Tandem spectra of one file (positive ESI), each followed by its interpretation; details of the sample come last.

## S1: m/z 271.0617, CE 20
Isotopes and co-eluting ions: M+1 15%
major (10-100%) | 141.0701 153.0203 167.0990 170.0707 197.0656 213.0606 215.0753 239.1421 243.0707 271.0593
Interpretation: Low-mass fragments fit 141.0701 C11H9+. No formula scored well. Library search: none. Retention time: 22 s.

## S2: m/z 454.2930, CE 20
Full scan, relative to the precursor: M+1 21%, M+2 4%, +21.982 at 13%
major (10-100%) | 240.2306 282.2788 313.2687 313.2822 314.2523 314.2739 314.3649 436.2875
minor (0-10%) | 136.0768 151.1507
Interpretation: Composition C21H45NO7P+; not identified further. A better scan would help confirm this. Retention time: 118 s.

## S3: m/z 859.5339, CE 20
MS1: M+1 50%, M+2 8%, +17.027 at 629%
major (10-100%) | 599.5063 [C39H67O4+] 600.5099 601.5117
minor (0-10%) | 109.1006 121.0975 123.1158 139.1137 163.1486 263.2307 337.2747 [C21H37O3+]
Interpretation: A weak lead: PI 36:4, C45H79O13P, [M+H]+. Retention time: 222 s.

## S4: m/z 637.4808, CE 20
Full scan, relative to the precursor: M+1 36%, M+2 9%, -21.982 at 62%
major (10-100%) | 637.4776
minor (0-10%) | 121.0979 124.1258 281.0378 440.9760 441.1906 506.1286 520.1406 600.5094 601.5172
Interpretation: Best ion formula, uncertain: C39H66NaO5+. Another ion of the same compound would help confirm this. Retention time: 288 s.

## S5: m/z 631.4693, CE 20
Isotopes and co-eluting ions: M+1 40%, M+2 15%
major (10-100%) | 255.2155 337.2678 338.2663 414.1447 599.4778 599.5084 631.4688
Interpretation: Composition C37H68KO5+; not identified further. Another ion of the same compound would help confirm this. Much of the strong signal is not assigned to this ion. Retention time: 317 s.

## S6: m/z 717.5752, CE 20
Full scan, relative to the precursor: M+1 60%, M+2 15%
major (10-100%) | 111.1168 [C8H15+] 317.2364 [C20H31NO2+•] 576.4801 577.5131 [C32H69N2O6+] 578.5202 [C39H66N2O+•] 601.4952 602.5126 [C38H68NO4+] 603.5176 637.4723
minor (0-10%) | 575.5060
Interpretation: Best ion formula, uncertain: C43H77N2O6+. Another ion of the same compound would help confirm this. Retention time: 326 s.

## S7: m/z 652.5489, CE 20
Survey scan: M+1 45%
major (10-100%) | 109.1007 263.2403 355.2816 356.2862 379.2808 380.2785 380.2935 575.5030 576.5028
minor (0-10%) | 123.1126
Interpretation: Best ion formula, uncertain: C39H74NO6+. A better scan would help confirm this. Retention time: 341 s.

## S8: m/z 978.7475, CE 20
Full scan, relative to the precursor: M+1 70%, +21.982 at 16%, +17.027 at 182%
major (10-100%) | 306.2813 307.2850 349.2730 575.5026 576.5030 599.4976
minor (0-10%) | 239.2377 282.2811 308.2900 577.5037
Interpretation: Composition C57H105NO9P+; not identified further. Retention time: 358 s.

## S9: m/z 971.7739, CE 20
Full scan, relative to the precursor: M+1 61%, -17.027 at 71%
major (10-100%) | 282.2805 [C18H36NO+] 283.2828 575.5031 576.5055
minor (0-10%) | 282.1756 284.2911 575.4352 577.4921 577.5253 954.7390
Interpretation: Ion C55H108N2O9P+, likely [M+NH4]+ of C55H104NO9P; structure open. Retention time: 364 s.
Structure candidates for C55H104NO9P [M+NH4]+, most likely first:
  CCCCCC=CCC=CCCCCCCCC(=O)OCC(COP(=O)(O)OCCNC(=O)CCCCCCCCCCCCCCC)OC(=O)CCCCCCCCCCCCCCC, p=21%
  CCCCCC=CCC=CCCCCCCCC(=O)OC(COC(=O)CCCCCCCCCCCCCCC)COP(=O)(O)OCCNC(=O)CCCCCCCCCCCCCCC, p=18%
  not listed, p=61%

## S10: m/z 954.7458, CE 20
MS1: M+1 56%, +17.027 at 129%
major (10-100%) | 282.2790 [C18H36NO+] 283.2871 575.5017 [C37H67O4+] 576.5040
minor (0-10%) | 239.2362 263.2340 283.2679 575.4418 575.6790 577.5126
Interpretation: Ion C55H105NO9P+, likely [M+H]+ of C55H104NO9P; structure open. Retention time: 366 s.
Structure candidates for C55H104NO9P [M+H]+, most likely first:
  CCCCCC=CCC=CCCCCCCCC(=O)OCC(COP(=O)(O)OCCNC(=O)CCCCCCCCCCCCCCC)OC(=O)CCCCCCCCCCCCCCC, p=20%
  CCCCCC=CCC=CCCCCCCCC(=O)OC(COC(=O)CCCCCCCCCCCCCCC)COP(=O)(O)OCCNC(=O)CCCCCCCCCCCCCCC, p=10%
  CCCCCC=CCC=CCCCCCCCCCCCC(=O)OC(COC(=O)CCCCCCCCCCC)COP(=O)(O)OCCNC(=O)CCCCCCCCCCCCCCC, p=5%
  not listed, p=65%

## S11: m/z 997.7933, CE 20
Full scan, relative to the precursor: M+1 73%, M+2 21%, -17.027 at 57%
major (10-100%) | 282.2767 306.2776 [C20H36NO+] 307.2832 308.2958 [C20H38NO+] 309.2982 575.5034 576.5046 577.5182 578.5190 601.5184
Interpretation: [M+NH4]+ of C57H106NO9P; a weak lead is CCCC=CCC=CCCCCCCCC(=O)OC(COC(=O)CCCCCCCCCCCCCCCCC)COP(=O)(O)OCCNC(=O)CCCCCCCCCC=CCCCCCC or something close to it. Another ion of the same compound would help confirm this. Retention time: 371 s.

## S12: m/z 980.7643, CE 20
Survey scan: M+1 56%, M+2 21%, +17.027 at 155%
major (10-100%) | 282.2798 [C18H36NO+] 306.2433 [C19H32NO2+] 306.2797 [C20H36NO+] 307.2859 308.2942 [C20H38NO+] 309.2978 575.5045 [C37H67O4+] 576.5104 577.5184 [C37H69O4+] 578.5167 [C36H68NO4+]
Interpretation: [M+H]+ of C57H106NO9P; a weak lead is CCCC=CCC=CCCCCCCCC(=O)OC(COC(=O)CCCCCCCCCCCCCCCCC)COP(=O)(O)OCCNC(=O)CCCCCCCCCC=CCCCCCC or something close to it. Retention time: 372 s.
Structure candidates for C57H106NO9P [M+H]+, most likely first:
  CCCCCC=CCC=CCCCCCCCC(=O)NCCOP(=O)(O)OCC(COC(=O)CCCCCCCCCCCCCCC)OC(=O)CCCCCCCC=CCCCCCCCC, p=9%
  CCCC=CCC=CCCCCCCCC(=O)OC(COC(=O)CCCCCCCCCCCCCCCCC)COP(=O)(O)OCCNC(=O)CCCCCCCCCC=CCCCCCC, p=6%
  not listed, p=85%

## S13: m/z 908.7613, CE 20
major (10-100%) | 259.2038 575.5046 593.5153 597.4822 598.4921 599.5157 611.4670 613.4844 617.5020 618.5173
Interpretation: No formula scored well. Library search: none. Retention time: 394 s.

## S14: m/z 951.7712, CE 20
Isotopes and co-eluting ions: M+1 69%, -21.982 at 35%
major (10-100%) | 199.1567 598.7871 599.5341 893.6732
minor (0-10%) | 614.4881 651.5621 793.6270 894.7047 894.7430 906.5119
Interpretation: Best ion formula, uncertain: C59H103N2O7+. Another ion of the same compound would help confirm this. Retention time: 414 s.

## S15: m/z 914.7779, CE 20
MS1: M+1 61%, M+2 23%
major (10-100%) | 597.4848 [C39H65O4+] 601.5165 [C39H69O4+] 602.5206 603.5314 [C39H71O4+] 615.4974 [C39H67O5+] 616.5011 617.5114 [C39H69O5+] 618.5157 879.7396 [C57H99O6+] 914.7781 [precursor]
Interpretation: Best ion formula, uncertain: C57H104NO7+. Retention time: 451 s.

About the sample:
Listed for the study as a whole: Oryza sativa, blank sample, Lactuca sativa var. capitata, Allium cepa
Instrument: Waters Xevo G2 Q-Tof
Sample metadata: tissue: seed; cultivar: Tanbaguro; organism: Glycine max
Dataset: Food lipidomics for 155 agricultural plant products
